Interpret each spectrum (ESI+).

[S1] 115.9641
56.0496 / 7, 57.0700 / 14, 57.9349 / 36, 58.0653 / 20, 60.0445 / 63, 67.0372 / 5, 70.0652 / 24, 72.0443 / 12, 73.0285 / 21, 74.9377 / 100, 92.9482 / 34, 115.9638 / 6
Reads as nickel adduct ion (NiC2H4NO+). (p = 0.86). It comes off at 903 s.

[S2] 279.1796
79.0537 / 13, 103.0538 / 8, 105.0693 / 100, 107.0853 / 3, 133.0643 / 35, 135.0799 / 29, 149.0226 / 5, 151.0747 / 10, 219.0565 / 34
No confident match or formula. It comes off at 911 s.

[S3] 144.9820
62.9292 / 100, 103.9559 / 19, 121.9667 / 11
Reads as inorganic or metal-containing ion. (p = 0.80). It comes off at 900 s.

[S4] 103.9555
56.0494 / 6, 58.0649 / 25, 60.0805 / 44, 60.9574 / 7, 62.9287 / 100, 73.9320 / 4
Unknown. It comes off at 904 s.

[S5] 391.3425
89.0593 / 100, 107.0699 / 3, 133.0856 / 25, 149.0230 / 13, 151.0961 / 5 "C6H15O4+", 195.1223 / 7 "C8H19O5+"
Likely 2-[2-[2-(2-tetradecoxyethoxy)ethoxy]ethoxy]ethanol, CCCCCCCCCCCCCCOCCOCCOCCOCCO or a close isomer (C22H46O5, [M+H]+). Class: Organooxygen compounds. (p = 0.71). It comes off at 902 s.
Chance of each structure for C22H46O5 [M+H]+: 2-[2-[2-(2-tetradecoxyethoxy)ethoxy]ethoxy]ethanol, CCCCCCCCCCCCCCOCCOCCOCCOCCO 71%; not listed 29%

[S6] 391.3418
89.0593 / 100, 133.0856 / 26, 149.0229 / 20, 151.0962 / 5 "C6H15O4+", 195.1224 / 5 "C8H19O5+"
Likely 2-[2-[2-(2-tetradecoxyethoxy)ethoxy]ethoxy]ethanol, CCCCCCCCCCCCCCOCCOCCOCCOCCO or a close isomer (C22H46O5, [M+H]+). Class: Organooxygen compounds. (p = 0.71). It comes off at 911 s.
Chance of each structure for C22H46O5 [M+H]+: 2-[2-[2-(2-tetradecoxyethoxy)ethoxy]ethoxy]ethanol, CCCCCCCCCCCCCCOCCOCCOCCOCCO 71%; not listed 29%

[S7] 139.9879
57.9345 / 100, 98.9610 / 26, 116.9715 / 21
Reads as inorganic or metal-containing ion. (p = 0.80). It comes off at 903 s.

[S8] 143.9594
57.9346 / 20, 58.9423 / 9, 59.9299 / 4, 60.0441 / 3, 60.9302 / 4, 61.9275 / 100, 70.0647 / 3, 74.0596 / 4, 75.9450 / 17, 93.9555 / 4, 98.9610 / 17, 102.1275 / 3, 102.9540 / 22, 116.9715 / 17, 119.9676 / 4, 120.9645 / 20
Reads as inorganic or metal-containing ion. (p = 0.80). It comes off at 910 s.

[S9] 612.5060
87.0437 / 37 "C4H7O2+", 89.0593 / 100, 131.0702 / 6 "C6H11O3+", 133.0858 / 52, 166.1721 / 5, 177.1118 / 5, 255.2317 / 55 "C16H31O2+", 269.2477 / 7 "C17H33O2+", 282.2776 / 6 "C18H36NO+", 283.2635 / 56 "C18H35O2+", 389.8464 / 5
Likely formula C32H66O9 ([M+NH4]+, ion C32H70NO9+). Class: Organooxygen compounds. (p = 0.78). It comes off at 906 s.
Chance of each structure for C32H66O9 [M+NH4]+: CCCCCCCCCCCCCCCCOCCOCCOCCOCCOCCOCCOCCOCCO 44%; not listed 56%

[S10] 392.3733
71.0852 / 5 "C5H11+", 87.0440 / 4 "C4H7O2+", 89.0594 / 100, 90.0629 / 11, 133.0858 / 16, 134.0901 / 5, 149.0232 / 15, 150.0265 / 8, 151.0962 / 19 "C6H15O4+", 195.1231 / 4
[M+NH4]+ of C22H46O4; a weak lead is 2-[2-(2-hexadecoxyethoxy)ethoxy]ethanol, CCCCCCCCCCCCCCCCOCCOCCOCCO or something close to it. (p = 0.52). It comes off at 904 s.
Chance of each structure for C22H46O4 [M+NH4]+: 2-[2-(2-hexadecoxyethoxy)ethoxy]ethanol, CCCCCCCCCCCCCCCCOCCOCCOCCO 52%; not listed 48%

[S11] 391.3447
89.0593 / 100, 107.0698 / 3, 133.0856 / 26, 149.0230 / 13, 151.0961 / 4 "C6H15O4+", 195.1224 / 5 "C8H19O5+"
Likely 2-[2-[2-(2-tetradecoxyethoxy)ethoxy]ethoxy]ethanol, CCCCCCCCCCCCCCOCCOCCOCCOCCO or a close isomer (C22H46O5, [M+H]+). Class: Organooxygen compounds. (p = 0.71). It comes off at 911 s.
Chance of each structure for C22H46O5 [M+H]+: 2-[2-[2-(2-tetradecoxyethoxy)ethoxy]ethoxy]ethanol, CCCCCCCCCCCCCCOCCOCCOCCOCCO 71%; not listed 29%

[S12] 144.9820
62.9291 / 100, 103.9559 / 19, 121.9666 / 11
Reads as inorganic or metal-containing ion. (p = 0.80). It comes off at 904 s.

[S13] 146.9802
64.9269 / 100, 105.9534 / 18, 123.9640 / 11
Reads as inorganic or metal-containing ion. (p = 0.80). It comes off at 904 s.

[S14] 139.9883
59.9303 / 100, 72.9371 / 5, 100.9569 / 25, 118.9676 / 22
Reads as inorganic or metal-containing ion. (p = 0.80). It comes off at 908 s.

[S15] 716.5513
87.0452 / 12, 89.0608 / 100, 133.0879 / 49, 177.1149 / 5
Tentative composition C36H78NO12+. This scan alone may not settle the call. It comes off at 900 s.

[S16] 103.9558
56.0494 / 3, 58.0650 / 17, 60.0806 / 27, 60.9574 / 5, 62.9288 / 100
Unassigned. It comes off at 909 s.

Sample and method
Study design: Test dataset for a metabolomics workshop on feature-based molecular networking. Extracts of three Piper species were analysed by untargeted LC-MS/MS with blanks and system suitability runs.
Run type: blank
Method: Orbitrap ID-X, LC-MS/MS
Dataset: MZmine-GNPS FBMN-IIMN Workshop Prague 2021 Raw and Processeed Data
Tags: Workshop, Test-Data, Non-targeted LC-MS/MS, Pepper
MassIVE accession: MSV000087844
